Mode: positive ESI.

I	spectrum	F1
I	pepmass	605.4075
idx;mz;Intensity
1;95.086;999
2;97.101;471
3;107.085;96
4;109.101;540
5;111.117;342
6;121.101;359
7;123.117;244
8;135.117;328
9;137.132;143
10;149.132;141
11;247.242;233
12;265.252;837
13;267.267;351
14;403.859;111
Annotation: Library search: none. Candidate ion formulas, none certain: C35H57O8+ (69% of fragment height). By mass alone: 149.132 C11H17+, 135.117 C10H15+, 123.117 C9H15+, 121.101 C9H13+, 111.117 C8H15+, 109.101 C8H13+, 107.085 C8H11+, 97.101 C7H13+, 95.086 C7H11+. RT = 10.1 min

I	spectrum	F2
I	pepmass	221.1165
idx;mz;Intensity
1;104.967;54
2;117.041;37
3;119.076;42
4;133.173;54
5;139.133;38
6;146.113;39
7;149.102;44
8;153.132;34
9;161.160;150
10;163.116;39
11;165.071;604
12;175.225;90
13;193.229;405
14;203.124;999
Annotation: The ion is C13H17O3+. A better scan would help confirm this. Much of the strong signal is not assigned to this ion. RT = 9.9 min

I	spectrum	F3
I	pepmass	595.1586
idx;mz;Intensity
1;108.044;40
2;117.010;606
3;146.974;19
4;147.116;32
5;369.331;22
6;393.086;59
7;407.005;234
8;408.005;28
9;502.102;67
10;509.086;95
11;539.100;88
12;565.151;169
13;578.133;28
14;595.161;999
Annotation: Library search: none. Formula: undetermined. By mass alone: 147.116 C11H15+, 108.044 C6H6NO+. RT = 9.9 min

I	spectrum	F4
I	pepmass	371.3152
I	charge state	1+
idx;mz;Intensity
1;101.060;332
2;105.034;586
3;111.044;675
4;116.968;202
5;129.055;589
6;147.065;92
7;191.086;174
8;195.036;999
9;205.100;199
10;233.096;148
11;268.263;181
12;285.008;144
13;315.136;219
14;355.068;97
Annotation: The ion is C22H43O4+. RT = 9.1 min

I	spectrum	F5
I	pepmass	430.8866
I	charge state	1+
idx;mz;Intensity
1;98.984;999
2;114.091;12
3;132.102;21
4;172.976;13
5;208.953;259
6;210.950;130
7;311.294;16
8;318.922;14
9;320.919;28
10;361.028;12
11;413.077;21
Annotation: Likely inorganic or metal-containing ion. RT = 9.5 min

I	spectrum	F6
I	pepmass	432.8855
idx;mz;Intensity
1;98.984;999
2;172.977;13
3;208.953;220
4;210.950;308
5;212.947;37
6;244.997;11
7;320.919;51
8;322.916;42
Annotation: Likely inorganic or metal-containing ion. RT = 12.4 min

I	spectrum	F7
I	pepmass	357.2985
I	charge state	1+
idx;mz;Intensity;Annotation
1;91.054;153;C7H7+
2;95.086;52;C7H11+
3;105.034;438;C7H5O+
4;115.039;999;C5H7O3+
5;149.131;57;
6;163.148;62;C12H19+ (loss of C9H22O4)
7;167.100;51;
8;215.179;94;
9;235.248;51;
10;247.168;96;
11;261.183;63;
12;287.007;133;
13;306.871;52;
14;316.857;70;
Annotation: Ion formula probably C21H41O4+. A better scan would help confirm this. RT = 9.5 min

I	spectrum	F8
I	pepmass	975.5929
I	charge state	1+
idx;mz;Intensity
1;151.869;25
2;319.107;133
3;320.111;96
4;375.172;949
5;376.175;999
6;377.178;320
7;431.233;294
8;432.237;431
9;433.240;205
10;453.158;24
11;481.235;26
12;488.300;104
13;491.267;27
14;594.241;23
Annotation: Ion formula probably C58H87O8P2+. The selected precursor is its M+2 isotope peak. RT = 11.4 min

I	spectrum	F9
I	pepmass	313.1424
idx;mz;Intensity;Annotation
1;91.054;999;C7H7+
2;95.086;315;C7H11+
3;101.059;283;C5H9O2+
4;105.034;748;C7H5O+
5;107.049;449;C7H7O+
6;111.044;591;C6H7O2+
7;117.070;427;C9H9+ (loss of C10H12O4)
8;129.055;418;C6H9O3+ (loss of C13H12O)
9;149.023;371;C8H5O3+ (loss of C11H16O)
10;175.015;234;
11;193.101;198;C15H13+ (loss of C4H8O4)
12;207.117;393;C16H15+ (loss of C3H6O4)
13;283.031;434;
14;295.151;272;
Annotation: Ion C19H21O4+, likely [M+H]+ of C19H20O4; structure open. RT = 10.2 min

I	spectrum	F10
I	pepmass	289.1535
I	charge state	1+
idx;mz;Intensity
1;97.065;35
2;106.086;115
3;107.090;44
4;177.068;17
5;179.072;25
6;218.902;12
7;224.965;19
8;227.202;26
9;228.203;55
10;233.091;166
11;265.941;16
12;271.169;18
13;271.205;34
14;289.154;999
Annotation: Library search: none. Formula: undetermined. Mass differences fit C4H8 to 233.091. By mass alone: 106.086 C4H12NO2+. RT = 12.1 min

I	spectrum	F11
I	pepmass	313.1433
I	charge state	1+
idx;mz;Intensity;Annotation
1;91.054;612;C7H7+
2;105.034;902;C7H5O+
3;111.044;437;C6H7O2+
4;129.054;393;C6H9O3+ (loss of C13H12O)
5;175.016;214;
6;183.101;410;C10H15O3+ (loss of C9H6O)
7;191.085;250;C15H11+ (loss of C4H10O4)
8;193.101;999;C15H13+ (loss of C4H8O4)
9;201.046;262;
10;202.921;287;
11;227.046;205;
12;257.058;199;
13;267.117;471;
14;271.166;328;
Annotation: Ion C19H21O4+, likely [M+H]+ of C19H20O4; structure open. RT = 9.1 min.
Ranked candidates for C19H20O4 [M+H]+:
- (3-acetyloxy-1,3-diphenylpropyl) acetate, CC(=O)OC(CC(OC(C)=O)c1ccccc1)c1ccccc1 (0.32)
- something else (0.68)

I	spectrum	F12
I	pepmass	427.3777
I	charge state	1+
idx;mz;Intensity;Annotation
1;101.060;582;C5H9O2+
2;111.044;999;C6H7O2+
3;129.055;607;C6H9O3+
4;147.066;78;C6H11O4+
5;187.111;35;
6;198.200;28;
7;227.135;32;
8;269.208;51;
9;288.869;27;
10;309.222;27;
11;343.127;28;
12;359.768;29;
13;377.064;27;
14;409.229;189;
Annotation: Ion C26H51O4+, likely [M+H]+ of C26H50O4; structure open. Class: Fatty Acyls. RT = 9.0 min.
Ranked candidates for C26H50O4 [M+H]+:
- bis(8-methylnonyl) hexanedioate, CC(C)CCCCCCCOC(=O)CCCCC(=O)OCCCCCCCC(C)C (0.21)
- didecyl hexanedioate, CCCCCCCCCCOC(=O)CCCCC(=O)OCCCCCCCCCC (0.08)
- bis(5-methyl-2-propan-2-ylhexyl) hexanedioate, CC(C)CCC(COC(=O)CCCCC(=O)OCC(CCC(C)C)C(C)C)C(C)C (0.03)
- something else (0.68)

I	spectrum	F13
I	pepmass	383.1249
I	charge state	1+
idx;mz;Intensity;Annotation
1;95.086;79;C7H11+
2;97.101;60;C7H13+
3;107.087;58;
4;109.101;160;C8H13+
5;121.102;61;C9H13+
6;127.111;59;
7;175.113;71;
8;190.876;56;
9;197.059;109;C13H9O2+ (loss of C10H11NaO2)
10;213.054;109;C13H9O3+ (loss of C10H11NaO)
11;235.941;54;
12;247.073;999;C15H12NaO2+ (loss of C8H8O2)
13;247.244;81;
14;327.078;95;
Annotation: Ion formula probably C23H20NaO4+. A better scan would help confirm this. RT = 9.2 min

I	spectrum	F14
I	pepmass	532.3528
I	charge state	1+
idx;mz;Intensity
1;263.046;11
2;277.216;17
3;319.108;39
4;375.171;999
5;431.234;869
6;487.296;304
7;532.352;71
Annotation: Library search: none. Candidate ion formulas, none certain: C31H51NO4P+ (100% of fragment height); C33H46N3O3+ (100% of fragment height). Top candidate: [M+H]+ of C31H50NO4P. If C31H51NO4P+: fragments: 487.296 C29H44O4P+, 431.234 C25H36O4P+, 375.171 C21H28O4P+. Mass differences fit C2H7N to 487.296. RT = 10.1 min

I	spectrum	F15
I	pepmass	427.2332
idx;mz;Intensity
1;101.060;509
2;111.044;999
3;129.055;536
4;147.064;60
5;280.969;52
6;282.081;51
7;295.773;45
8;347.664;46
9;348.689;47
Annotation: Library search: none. Candidate ion formulas, none certain: C22H35O8+ (71% of fragment height). Top candidate: [M+H]+ of C22H34O8. If C22H35O8+: assigned ions: 147.064 C6H11O4+, 129.055 C6H9O3+, 111.044 C6H7O2+, 101.060 C5H9O2+. RT = 10.1 min

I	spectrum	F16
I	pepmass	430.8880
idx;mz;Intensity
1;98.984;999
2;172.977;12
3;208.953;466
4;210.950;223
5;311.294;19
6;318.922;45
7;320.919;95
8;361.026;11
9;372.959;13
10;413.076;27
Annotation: Likely inorganic or metal-containing ion. RT = 12.7 min

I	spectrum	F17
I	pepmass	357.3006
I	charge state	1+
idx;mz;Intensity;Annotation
1;97.932;61;
2;105.033;286;C7H5O+
3;115.039;999;C5H7O3+
4;133.049;72;C5H9O4+
5;181.101;225;
6;217.104;56;
7;223.274;61;
8;226.216;473;
9;267.967;84;
10;270.282;48;
11;287.006;220;
12;288.723;48;
13;316.857;189;
14;339.226;48;
Annotation: Ion formula probably C21H41O4+. RT = 12.3 min

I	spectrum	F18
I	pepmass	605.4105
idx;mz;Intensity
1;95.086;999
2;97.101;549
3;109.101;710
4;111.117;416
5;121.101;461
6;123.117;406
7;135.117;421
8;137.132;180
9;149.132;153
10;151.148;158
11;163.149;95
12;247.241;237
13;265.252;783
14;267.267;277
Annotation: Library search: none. Formula: undetermined. By mass alone: 151.148 C11H19+, 149.132 C11H17+, 137.132 C10H17+, 135.117 C10H15+, 123.117 C9H15+, 121.101 C9H13+, 111.117 C8H15+, 109.101 C8H13+, 97.101 C7H13+, 95.086 C7H11+. RT = 12.3 min

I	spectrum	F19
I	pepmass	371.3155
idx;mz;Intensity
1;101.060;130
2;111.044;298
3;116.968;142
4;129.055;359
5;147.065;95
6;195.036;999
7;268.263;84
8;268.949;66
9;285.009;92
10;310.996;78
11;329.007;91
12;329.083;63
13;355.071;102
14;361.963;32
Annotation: The ion is C22H43O4+. RT = 12.6 min

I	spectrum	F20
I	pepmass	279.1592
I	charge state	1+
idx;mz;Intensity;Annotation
1;95.085;58;C7H11+ (loss of C9H12O4)
2;109.102;26;
3;121.101;23;
4;123.118;27;
5;149.023;999;C8H5O3+ (loss of C8H18O)
6;149.132;16;
7;177.128;21;
8;191.927;14;
9;261.223;16;
Annotation: Tentatively Dibutyl phthalate, CCCCOC(=O)c1ccccc1C(=O)OCCCC or a related isomer (C16H22O4, [M+H]+). Class: Benzene and substituted derivatives. RT = 12.2 min.
Ranked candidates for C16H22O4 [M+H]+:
- Dibutyl phthalate, CCCCOC(=O)c1ccccc1C(=O)OCCCC (0.52)
- Diisobutyl phthalate, CC(C)COC(=O)c1ccccc1C(=O)OCC(C)C (0.07)
- MEHP, CCCCC(CC)COC(=O)c1ccccc1C(=O)O (0.05)
- something else (0.36)

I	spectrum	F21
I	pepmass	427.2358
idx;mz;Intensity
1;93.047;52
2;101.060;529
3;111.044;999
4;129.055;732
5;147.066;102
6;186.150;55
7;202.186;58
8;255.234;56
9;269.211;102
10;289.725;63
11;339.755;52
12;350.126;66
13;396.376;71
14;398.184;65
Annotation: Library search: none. Candidate ion formulas, none certain: C19H39O8S+ (59% of fragment height); C19H41O6P2+ (64% of fragment height). By mass alone: 129.055 C6H9O3+, 111.044 C6H7O2+, 101.060 C5H9O2+. RT = 12.2 min

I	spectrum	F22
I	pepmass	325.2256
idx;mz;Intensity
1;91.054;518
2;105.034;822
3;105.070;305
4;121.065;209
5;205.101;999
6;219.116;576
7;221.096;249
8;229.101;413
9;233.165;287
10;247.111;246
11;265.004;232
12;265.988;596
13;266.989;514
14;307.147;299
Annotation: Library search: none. Formula: undetermined. By mass alone: 121.065 C8H9O+, 105.070 C8H9+, 91.054 C7H7+. Commonly read as 91.054 (benzyl or tropylium), though other structures fit. RT = 12.4 min

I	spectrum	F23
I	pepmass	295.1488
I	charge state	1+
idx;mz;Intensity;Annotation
1;91.054;128;C7H7+
2;109.101;14;
3;117.070;20;
4;167.086;35;
5;179.086;29;
6;191.085;22;
7;202.078;13;
8;203.085;18;
9;204.094;21;
10;217.101;999;C17H13+ (loss of C6H6)
11;225.041;13;
12;277.212;16;
13;280.124;14;
14;295.148;205;C23H19+ precursor
Annotation: Ion formula probably C23H19+. RT = 12.3 min

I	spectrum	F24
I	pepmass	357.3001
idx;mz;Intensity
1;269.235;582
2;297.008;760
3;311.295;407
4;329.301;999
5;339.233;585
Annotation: Ion formula probably C21H41O4+. RT = 11.3 min

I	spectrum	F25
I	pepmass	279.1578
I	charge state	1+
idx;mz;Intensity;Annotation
1;95.086;147;C7H11+ (loss of C9H12O4)
2;105.033;76;C7H5O+ (loss of C9H18O3)
3;109.101;162;C8H13+ (loss of C8H10O4)
4;116.061;53;
5;123.117;102;C9H15+ (loss of C7H8O4)
6;137.097;81;C9H13O+ (loss of C7H10O3)
7;141.021;53;
8;149.023;999;C8H5O3+ (loss of C8H18O)
9;169.830;58;
10;201.045;60;
11;220.918;96;
12;238.927;83;
13;261.220;139;
Annotation: Ion C16H23O4+, likely [M+H]+ of C16H22O4; structure open. Class: Benzene and substituted derivatives. RT = 10.0 min.
Ranked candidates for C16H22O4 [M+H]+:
- Dibutyl phthalate, CCCCOC(=O)c1ccccc1C(=O)OCCCC (0.30)
- Diisobutyl phthalate, CC(C)COC(=O)c1ccccc1C(=O)OCC(C)C (0.07)
- MEHP, CCCCC(CC)COC(=O)c1ccccc1C(=O)O (0.05)
- something else (0.58)

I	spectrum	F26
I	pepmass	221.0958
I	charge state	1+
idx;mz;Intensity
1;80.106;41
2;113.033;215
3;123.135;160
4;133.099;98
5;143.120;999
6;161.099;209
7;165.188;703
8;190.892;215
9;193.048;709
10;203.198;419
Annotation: The ion is C16H13O+. A better scan would help confirm this. Much of the strong signal is not assigned to this ion. RT = 12.1 min

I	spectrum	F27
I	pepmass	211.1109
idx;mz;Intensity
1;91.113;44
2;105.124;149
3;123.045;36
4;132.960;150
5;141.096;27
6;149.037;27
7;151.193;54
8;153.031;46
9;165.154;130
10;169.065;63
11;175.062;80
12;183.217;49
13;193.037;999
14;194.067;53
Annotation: The ion is C15H15O+. A better scan would help confirm this. Much of the strong signal is not assigned to this ion. RT = 9.3 min

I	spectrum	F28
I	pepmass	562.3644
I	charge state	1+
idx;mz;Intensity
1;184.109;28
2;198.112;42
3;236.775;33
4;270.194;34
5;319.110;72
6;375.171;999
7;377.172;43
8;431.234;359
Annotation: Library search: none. Candidate ion formulas, none certain: C34H48N3O4+ (84% of fragment height). RT = 11.5 min

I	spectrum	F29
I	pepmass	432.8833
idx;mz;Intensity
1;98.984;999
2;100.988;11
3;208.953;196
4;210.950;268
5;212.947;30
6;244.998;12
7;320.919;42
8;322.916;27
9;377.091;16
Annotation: Likely inorganic or metal-containing ion. RT = 9.7 min

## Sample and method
Species: Homo sapiens
Acquired on: LTQ Orbitrap Velos
Material: cultured lung cells, lipid extract
Extract: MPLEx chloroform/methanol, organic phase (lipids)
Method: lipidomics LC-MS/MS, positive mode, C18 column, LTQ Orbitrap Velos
Strain: Calu-3
Treatment: pandemic H1N1 influenza virus (Cal04)
Time: 48 h
Project: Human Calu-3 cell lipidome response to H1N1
Keywords: omics, lipidomics, H7N9
Repository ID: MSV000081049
